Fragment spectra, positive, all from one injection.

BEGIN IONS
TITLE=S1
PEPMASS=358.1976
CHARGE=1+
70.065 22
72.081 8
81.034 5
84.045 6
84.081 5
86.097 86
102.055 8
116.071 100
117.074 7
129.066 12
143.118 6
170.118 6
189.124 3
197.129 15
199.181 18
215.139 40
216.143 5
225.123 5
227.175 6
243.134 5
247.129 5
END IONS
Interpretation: [M+H]+ of C16H27N3O6; a weak lead is Glu-Ile-Pro, CCC(C)C(NC(=O)C(N)CCC(=O)O)C(=O)N1CCCC1C(=O)O or something close to it. (p = 0.51). It comes off at 1.4 min.
Chance of each structure for C16H27N3O6 [M+H]+: 0.24 Glu-Ile-Pro, CCC(C)C(NC(=O)C(N)CCC(=O)O)C(=O)N1CCCC1C(=O)O; 0.11 Glu-Leu-Pro, CC(C)CC(NC(=O)C(N)CCC(=O)O)C(=O)N1CCCC1C(=O)O; 0.65 something else

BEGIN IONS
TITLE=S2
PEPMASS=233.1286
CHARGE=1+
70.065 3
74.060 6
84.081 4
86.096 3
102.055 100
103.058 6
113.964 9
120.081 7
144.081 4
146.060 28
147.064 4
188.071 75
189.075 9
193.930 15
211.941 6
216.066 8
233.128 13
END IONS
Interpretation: Neutral losses: C2H7N to 188.071. [M+H]+ of C13H16N2O2, probably 2-(dimethylamino)-3-(1H-indol-3-yl)propanoic acid, CN(C)C(Cc1c[nH]c2ccccc12)C(=O)O. Likely class: Indoles and derivatives. (p = 0.71). It comes off at 1.5 min.
Chance of each structure for C13H16N2O2 [M+H]+: 0.71 2-(dimethylamino)-3-(1H-indol-3-yl)propanoic acid, CN(C)C(Cc1c[nH]c2ccccc12)C(=O)O; 0.29 something else

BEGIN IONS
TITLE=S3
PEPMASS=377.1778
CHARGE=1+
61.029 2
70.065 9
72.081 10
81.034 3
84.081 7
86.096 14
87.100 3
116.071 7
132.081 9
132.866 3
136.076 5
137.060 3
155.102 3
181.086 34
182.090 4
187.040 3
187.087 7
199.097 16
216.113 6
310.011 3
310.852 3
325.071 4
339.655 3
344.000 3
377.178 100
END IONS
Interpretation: Low-mass fragments fit 136.076 C8H10NO+, 132.081 C9H10N+, 116.071 C5H10NO2+, 86.096 C5H12N+, 84.081 C5H10N+, 81.034 C5H5O+, 72.081 C4H10N+, 70.065 C4H8N+. Possible markers: 86.096 (leucine or isoleucine immonium), 84.081 (lysine or pipecolate immonium), 70.065 (proline immonium). Formula: undetermined. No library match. It comes off at 1.5 min.
